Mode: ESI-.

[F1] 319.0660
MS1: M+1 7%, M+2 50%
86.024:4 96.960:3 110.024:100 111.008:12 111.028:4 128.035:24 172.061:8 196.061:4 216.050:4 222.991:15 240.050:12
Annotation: Likely magnesium adduct ion: MgC11H18NO6Cl-. Estimated probability 0.50. Elutes at 1.4 min. Energy setting: 35.

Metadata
Acquired on: Thermo Orbitrap Exploris 480
Run type: pooled QC
This injection: sample source: Solvent Mixture; chromatography: Reversed phase; ACQUITY UPLC HSS C18 (100 x 2.1mm,1.8um)
Title: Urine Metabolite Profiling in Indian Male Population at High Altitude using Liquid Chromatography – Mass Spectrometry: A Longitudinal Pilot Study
